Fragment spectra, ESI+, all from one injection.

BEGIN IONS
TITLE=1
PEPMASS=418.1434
132.0802 21 C9H10N+
137.0709 9 C7H9N2O+
164.0526 13 C9H10NS+
227.1162 24 C14H15N2O+ (loss of C6H9NO4S)
255.1124 100
256.1161 17
257.0739 11 C14H13N2OS+ (loss of C6H11NO4)
285.0689 26 C15H13N2O2S+ (loss of C5H11NO3)
287.0845 27 C15H15N2O2S+ (loss of C5H9NO3)
289.0966 11 C18H13N2O2+ (loss of C2H11NO3S)
END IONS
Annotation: Ion C20H24N3O5S+, likely [M+H]+ of C20H23N3O5S; structure open. tR 198 s.

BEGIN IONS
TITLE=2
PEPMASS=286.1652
121.0633 39 C8H9O+ (loss of C6H15NO4)
149.0582 100 C9H9O2+ (loss of C5H15NO3)
159.1160 38 C12H15+ (loss of C2H9NO5)
161.1309 67 C12H17+ (loss of C2H7NO5)
167.0695 47 C9H11O3+ (loss of C5H13NO2)
177.0545 74
187.1091 29
195.0623 37
205.1217 44 C13H17O2+ (loss of CH7NO3)
251.1273 52 C14H19O4+ (loss of H2O + NH3)
END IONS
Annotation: Best ion formula, uncertain: C14H24NO5+. tR 93 s.

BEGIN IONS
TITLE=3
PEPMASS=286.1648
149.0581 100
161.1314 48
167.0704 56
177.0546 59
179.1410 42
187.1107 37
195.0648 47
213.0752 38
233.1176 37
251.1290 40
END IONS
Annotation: No confident formula. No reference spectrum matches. tR 95 s.

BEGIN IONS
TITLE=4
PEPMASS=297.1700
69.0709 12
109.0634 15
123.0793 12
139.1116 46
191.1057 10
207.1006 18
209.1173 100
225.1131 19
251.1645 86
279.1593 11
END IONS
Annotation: Best ion formula, uncertain: C16H25O5+. tR 234 s.

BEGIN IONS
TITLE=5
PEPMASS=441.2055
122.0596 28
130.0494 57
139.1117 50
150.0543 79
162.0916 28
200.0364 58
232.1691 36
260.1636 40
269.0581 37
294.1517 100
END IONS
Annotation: By mass alone: 139.1117 C9H15O+, 130.0494 C5H8NO3+, 122.0596 C7H8NO+. Ranked ion formulas (unconfirmed): C21H33N2O6S+ 0.38. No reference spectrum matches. tR 237 s.

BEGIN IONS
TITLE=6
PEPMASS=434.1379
88.0401 16
130.0496 60 C5H8NO3+
193.0867 29
221.0790 33 C12H13O4+
226.1102 11
227.1173 78 C14H15N2O+
228.1211 11
255.1119 100 C15H15N2O2+ (loss of C5H9NO4S)
271.1080 16
305.0953 33 C15H17N2O3S+ (loss of C5H7NO3)
END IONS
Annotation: Ion C20H24N3O6S+, likely [M+H]+ of C20H23N3O6S; structure open. tR 184 s.

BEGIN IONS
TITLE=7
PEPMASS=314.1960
97.0640 12 C6H9O+
123.0431 13
124.0756 11 C7H10NO+ (loss of C9H18O4)
142.0860 46 C7H12NO2+ (loss of C9H16O3)
153.0904 9 C9H13O2+ (loss of C7H15NO3)
154.0875 9
168.0649 67 C8H10NO3+ (loss of C8H18O2)
186.0750 100 C8H12NO4+ (loss of C8H16O)
198.1135 21
278.1743 14 C16H24NO3+ (loss of 2 H2O)
END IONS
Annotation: Ion C16H28NO5+, likely [M+H]+ of C16H27NO5; structure open. tR 228 s.

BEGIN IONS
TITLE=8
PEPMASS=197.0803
69.0342 19
83.0125 25 C4H3O2+ (loss of C6H10O2)
99.0429 20 C5H7O2+ (loss of C5H6O2)
109.0633 22 C7H9O+ (loss of C3H4O3)
125.0225 83 C6H5O3+ (loss of C4H8O)
137.0594 51 C8H9O2+ (loss of C2H4O2)
140.0453 13 C7H8O3+•
153.0542 83 C8H9O3+ (loss of C2H4O)
154.0618 92 C8H10O3+•
155.0685 100
END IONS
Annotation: Ion C10H13O4+, likely [M+H]+ of C10H12O4; structure open. tR 144 s.
Candidates for C10H12O4 [M+H]+, with the chance of each: CC(=O)C(C)c1cc(O)c(C)c(=O)o1 (in silico) 12%; other 88%

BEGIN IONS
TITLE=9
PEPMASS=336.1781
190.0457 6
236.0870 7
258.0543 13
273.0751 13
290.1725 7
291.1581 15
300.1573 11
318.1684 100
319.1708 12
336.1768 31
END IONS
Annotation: Composition C16H27NNaO5+; not identified further. This ion alone may not settle the call. tR 216 s.

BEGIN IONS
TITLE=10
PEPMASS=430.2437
81.0693 6 C6H9+
99.0442 7 C5H7O2+
115.0382 10 C5H7O3+ from *C(=O)CCC(=O)OC
123.1157 20 C9H15+
159.0655 29
216.1224 100 C10H18NO4+
217.1260 9
230.1374 30 C11H20NO4+
245.1281 17
430.2455 10 C21H36NO8+ (precursor)
END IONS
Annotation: Likely COC(=O)CCC(=O)OCCN1C(C)(C)CC(OC(=O)CCC(=O)OC)CC1(C)C (C21H35NO8, [M+H]+). tR 173 s.
Candidates for C21H35NO8 [M+H]+, with the chance of each: COC(=O)CCC(=O)OCCN1C(C)(C)CC(OC(=O)CCC(=O)OC)CC1(C)C 75%; other 25%

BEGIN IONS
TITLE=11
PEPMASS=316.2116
85.0621 7
105.0308 22
115.0394 13 C5H7O3+
123.1181 10
128.1095 7
149.0594 73 C9H9O2+ (loss of C7H21NO3)
159.0646 35 C7H11O4+ (loss of C9H19NO)
176.0912 19 C7H14NO4+ (loss of C9H16O)
216.1218 100 C10H18NO4+ (loss of C6H12O)
316.2130 24 C16H30NO5+ (precursor)
END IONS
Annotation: Tentatively COC(=O)CCC(=O)OCCN1C(C)(C)CC(O)CC1(C)C or a related isomer (C16H29NO5, [M+H]+). tR 90 s.
Candidates for C16H29NO5 [M+H]+, with the chance of each: COC(=O)CCC(=O)OCCN1C(C)(C)CC(O)CC1(C)C 41%; C=C(CC(=O)OC)OOCCN1C(C)(C)CC(O)CC1(C)C 7%; COC(=O)CCC(=O)OCCN1C(C)(C)CCC(O)C1(C)C 5%; other 47%

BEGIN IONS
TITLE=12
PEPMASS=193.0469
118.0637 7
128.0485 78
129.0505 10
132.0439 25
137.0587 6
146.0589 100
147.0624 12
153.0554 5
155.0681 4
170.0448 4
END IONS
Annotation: Composition C8H10NaO4+; not identified further. This ion alone may not settle the call. Some main peaks are unassigned, so the spectrum may be mixed. tR 150 s.

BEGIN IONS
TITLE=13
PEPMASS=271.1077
91.0534 48 C7H7+ (loss of C8H8N2O3)
109.0640 26 C7H9O+ (loss of C8H6N2O2)
132.0803 100 C9H10N+ (loss of C6H5NO3)
137.0582 21 C8H9O2+ (loss of C7H6N2O)
201.1021 31 C12H13N2O+ (loss of C3H2O2)
215.1174 37 C13H15N2O+ (loss of C2O2)
229.0975 28
243.1138 34
245.1281 23
271.1077 28 C15H15N2O3+ (precursor)
END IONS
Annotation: Ion C15H15N2O3+, likely [M+H]+ of C15H14N2O3; structure open. tR 174 s.

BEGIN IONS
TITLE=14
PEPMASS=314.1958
123.0414 16
123.0812 12
125.0332 17
139.1121 16
142.0857 38 C7H12NO2+ (loss of C9H16O3)
149.0601 14
168.0647 66 C8H10NO3+ (loss of C8H18O2)
186.0757 100 C8H12NO4+ (loss of C8H16O)
198.1108 11 C10H16NO3+ (loss of C6H12O2)
278.1744 23 C16H24NO3+ (loss of 2 H2O)
END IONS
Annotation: Ion C16H28NO5+, likely [M+H]+ of C16H27NO5; structure open. tR 232 s.

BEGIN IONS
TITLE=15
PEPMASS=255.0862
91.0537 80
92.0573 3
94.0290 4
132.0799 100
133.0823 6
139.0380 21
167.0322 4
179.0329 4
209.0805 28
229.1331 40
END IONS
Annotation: Composition C12H15O6+; not identified further. This scan alone may not settle the call. Some main peaks are unassigned, so the spectrum may be mixed. tR 199 s.

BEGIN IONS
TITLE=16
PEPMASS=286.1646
105.0693 16 C8H9+ (loss of C6H15NO5)
107.0847 26 C8H11+ (loss of C6H13NO5)
124.0748 100 C7H10NO+ (loss of C7H14O4)
133.0640 24 C9H9O+ (loss of C5H15NO4)
154.0856 21 C8H12NO2+ (loss of C6H12O3)
164.0699 28
204.1378 47 C13H18NO+ (loss of CH6O4)
206.1537 30 C13H20NO+ (loss of CH4O4)
214.1224 20 C14H16NO+ (loss of H8O4)
232.1329 40 C14H18NO2+ (loss of 3 H2O)
END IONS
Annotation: Ion C14H24NO5+, likely [M+H]+ of C14H23NO5; structure open. tR 185 s.

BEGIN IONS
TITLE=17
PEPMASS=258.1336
91.0542 11 C7H7+ (loss of C5H13NO5)
121.0647 8 C8H9O+ (loss of C4H11NO4)
123.0431 100
133.0995 10 C10H13+ (loss of C2H7NO5)
137.0950 7 C9H13O+ (loss of C3H7NO4)
161.0940 12
179.1055 10 C11H15O2+ (loss of CH5NO3)
198.1126 18
229.0962 7
231.1131 20
END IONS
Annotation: Best ion formula, uncertain: C12H20NO5+. tR 165 s.

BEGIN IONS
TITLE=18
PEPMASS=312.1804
123.0435 13
125.0950 9 C8H13O+ (loss of C8H13NO4)
141.0540 7 C7H9O3+ (loss of C9H17NO2)
142.0856 54 C7H12NO2+ (loss of C9H14O3)
168.0652 64 C8H10NO3+ (loss of C8H16O2)
186.0753 100 C8H12NO4+ (loss of C8H14O)
187.0776 9
198.1122 10 C10H16NO3+ (loss of C6H10O2)
234.1490 15
294.1706 14
END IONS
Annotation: Ion C16H26NO5+, likely [M+H]+ of C16H25NO5; structure open. tR 224 s.

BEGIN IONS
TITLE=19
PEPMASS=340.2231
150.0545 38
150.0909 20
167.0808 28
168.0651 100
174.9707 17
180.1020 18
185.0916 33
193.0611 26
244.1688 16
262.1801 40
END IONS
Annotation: By mass alone: 168.0651 C8H10NO3+, 167.0808 C8H11N2O2+, 150.0909 C9H12NO+. No confident formula. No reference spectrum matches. tR 211 s.

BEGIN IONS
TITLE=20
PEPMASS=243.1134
103.0536 13 C8H7+ (loss of C6H8N2O2)
151.0494 28 C7H7N2O2+ (loss of C7H8)
152.0572 90 C7H8N2O2+•
154.0732 18 C7H10N2O2+•
160.1113 71 C11H14N+ (loss of C3HNO2)
170.0955 27 C12H12N+ (loss of C2H3NO2)
187.1217 43 C12H15N2+ (loss of C2O2)
213.1013 100 C13H13N2O+ (loss of CH2O)
214.1062 20
241.0978 17
END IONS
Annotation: Best ion formula, uncertain: C14H15N2O2+. tR 167 s.
Candidates for C14H14N2O2 [M+H]+, with the chance of each: cyclo(6,7-en-Pro-Phe), O=C1NC(Cc2ccccc2)C(=O)N2CCC=C12 21%; other 79%

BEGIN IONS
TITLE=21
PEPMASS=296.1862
123.0439 21
126.0915 29
137.0955 31 C9H13O+ (loss of C7H13NO3)
150.0907 20 C9H12NO+ (loss of C7H14O3)
154.0858 22 C8H12NO2+ (loss of C8H14O2)
161.0952 24 C11H13O+ (loss of C5H13NO3)
168.0654 74 C8H10NO3+ (loss of C8H16O)
168.1025 44
186.0758 100 C8H12NO4+ (loss of C8H14)
260.1636 22 C16H22NO2+ (loss of 2 H2O)
END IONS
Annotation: Best ion formula, uncertain: C16H26NO4+. tR 217 s.

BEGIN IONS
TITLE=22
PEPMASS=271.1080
91.0543 21 C7H7+ (loss of C8H8N2O3)
107.0482 100 C7H7O+ (loss of C8H8N2O2)
109.0641 10 C7H9O+ (loss of C8H6N2O2)
132.0799 28 C9H10N+ (loss of C6H5NO3)
139.0859 8 C7H11N2O+ (loss of C8H4O2)
148.0743 36 C9H10NO+ (loss of C6H5NO2)
167.0726 7
168.0789 9 C12H10N+ (loss of C3H5NO3)
189.1033 7
245.1283 26
END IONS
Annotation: Ion C15H15N2O3+, likely [M+H]+ of C15H14N2O3; structure open. tR 176 s.

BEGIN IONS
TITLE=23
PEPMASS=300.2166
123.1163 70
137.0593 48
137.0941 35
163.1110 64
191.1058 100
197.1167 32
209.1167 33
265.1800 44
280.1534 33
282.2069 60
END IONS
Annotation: Ranked ion formulas (unconfirmed): C16H30NO4+ 0.81. If right, neutral C16H29NO4, [M+H]+. If C16H30NO4+: fragments: 197.1167 C11H17O3+, 163.1110 C11H15O+, 137.0593 C8H9O2+, 123.1163 C9H15+. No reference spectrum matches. tR 166 s.

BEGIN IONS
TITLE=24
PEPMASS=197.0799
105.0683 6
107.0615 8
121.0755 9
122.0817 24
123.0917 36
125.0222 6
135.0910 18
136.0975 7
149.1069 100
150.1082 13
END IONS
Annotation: Best ion formula, uncertain: C10H13O4+. This scan alone may not settle the call. Some main peaks are unassigned, so the spectrum may be mixed. tR 154 s.

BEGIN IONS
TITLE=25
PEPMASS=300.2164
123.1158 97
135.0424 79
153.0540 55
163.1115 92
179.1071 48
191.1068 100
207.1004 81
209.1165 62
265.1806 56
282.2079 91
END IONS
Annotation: By mass alone: 123.1158 C9H15+. No confident formula. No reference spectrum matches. tR 162 s.

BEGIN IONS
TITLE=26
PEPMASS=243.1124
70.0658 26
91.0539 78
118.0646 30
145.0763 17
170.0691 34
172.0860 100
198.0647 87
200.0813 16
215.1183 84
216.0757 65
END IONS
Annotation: Best ion formula, uncertain: C14H15N2O2+. tR 183 s.

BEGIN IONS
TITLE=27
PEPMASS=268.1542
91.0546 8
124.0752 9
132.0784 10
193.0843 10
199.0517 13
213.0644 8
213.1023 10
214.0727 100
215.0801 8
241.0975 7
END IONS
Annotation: Best ion formula, uncertain: C14H22NO4+. Some main peaks are unassigned, so the spectrum may be mixed. tR 186 s.

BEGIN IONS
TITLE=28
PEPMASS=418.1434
130.0495 14 C5H8NO3+
132.0803 61 C9H10N+
164.0523 60 C9H10NS+
227.1176 31 C14H15N2O+ (loss of C6H9NO4S)
244.0775 20 C14H14NOS+ (loss of C6H10N2O4)
261.1053 25 C14H17N2OS+ (loss of C6H7NO4)
287.0846 100 C15H15N2O2S+ (loss of C5H9NO3)
288.0880 17
289.0987 14 C15H17N2O2S+ (loss of C5H7NO3)
330.1273 18 C19H22O3S+•
END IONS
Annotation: Ion C20H24N3O5S+, likely [M+H]+ of C20H23N3O5S; structure open. This scan alone may not settle the call. tR 196 s.

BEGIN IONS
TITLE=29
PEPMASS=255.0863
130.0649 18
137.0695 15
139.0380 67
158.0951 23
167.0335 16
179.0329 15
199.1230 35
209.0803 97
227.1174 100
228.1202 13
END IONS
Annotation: Composition C12H15O6+; not identified further. tR 193 s.

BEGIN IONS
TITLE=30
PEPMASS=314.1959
123.0436 9
141.0539 8 C7H9O3+ (loss of C9H19NO2)
142.0855 11 C7H12NO2+ (loss of C9H16O3)
154.0858 11 C8H12NO2+ (loss of C8H16O3)
168.0650 71 C8H10NO3+ (loss of C8H18O2)
186.0755 100 C8H12NO4+ (loss of C8H16O)
187.0789 8
198.1119 15 C10H16NO3+ (loss of C6H12O2)
260.1644 9 C16H22NO2+ (loss of 3 H2O)
278.1755 17
END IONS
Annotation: Ion C16H28NO5+, likely [M+H]+ of C16H27NO5; structure open. tR 218 s.

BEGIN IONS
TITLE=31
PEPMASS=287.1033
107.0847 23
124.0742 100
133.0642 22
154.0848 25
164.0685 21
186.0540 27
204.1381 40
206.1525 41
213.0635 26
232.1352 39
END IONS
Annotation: Best ion formula, uncertain: C15H15N2O4+. The call may need more than this one scan. tR 188 s.

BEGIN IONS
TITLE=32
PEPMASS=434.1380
130.0494 25 C5H8NO3+
132.0792 6 C9H10N+
137.0705 18 C7H9N2O+
162.0221 6 C5H8NO3S+
189.1016 9 C11H13N2O+
227.1169 66 C14H15N2O+
228.1211 7
255.1129 100
256.1155 18
305.0961 27 C18H15N3S+•
END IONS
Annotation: Ion C20H24N3O6S+, likely [M+H]+ of C20H23N3O6S; structure open. tR 179 s.

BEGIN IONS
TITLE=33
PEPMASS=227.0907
109.0646 9 C7H9O+ (loss of C4H6O4)
111.0421 10
117.0691 10 C9H9+ (loss of C2H6O5)
123.0808 10
139.0387 97 C7H7O3+ (loss of C4H8O2)
145.0625 8
167.0347 20
179.0335 18 C9H7O4+ (loss of C2H8O)
209.0801 100 C11H13O4+ (loss of H2O)
210.0843 10
END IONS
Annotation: Ion C11H15O5+, likely [M+H]+ of C11H14O5; structure open. This scan alone may not settle the call. tR 165 s.

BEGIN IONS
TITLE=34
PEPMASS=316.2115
81.0693 12 C6H9+
84.0806 10 C5H10N+
102.0906 100 C5H12NO+
103.0963 7
105.0329 7 C7H5O+
115.0382 16 C5H7O3+
123.1158 38 C9H15+ (loss of C7H15NO5)
128.1066 8 C7H14NO+ (loss of C9H16O4)
149.0596 13 C9H9O2+ (loss of C7H21NO3)
316.2127 23 C16H30NO5+ (precursor)
END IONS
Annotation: Ion C16H30NO5+, likely [M+H]+ of C16H29NO5; structure open. tR 136 s.
Candidates for C16H29NO5 [M+H]+, with the chance of each: COC(=O)CCC(=O)OCCN1C(C)(C)CC(O)CC1(C)C 11%; CC1(C)CC(OC(=O)CCCC(=O)O)CC(C)(C)N1CCO (in silico) 3%; COC(=O)CCC(=O)OC1CC(C)(C)N(CCO)C(C)(C)C1 (in silico) 3%; other 83%

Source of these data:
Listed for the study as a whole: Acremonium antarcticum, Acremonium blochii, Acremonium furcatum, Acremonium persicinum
Instrument: impact HD
Preparation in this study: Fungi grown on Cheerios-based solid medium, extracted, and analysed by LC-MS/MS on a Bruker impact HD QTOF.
Medium: Cheerios-based medium
Material: fungal culture extract
Data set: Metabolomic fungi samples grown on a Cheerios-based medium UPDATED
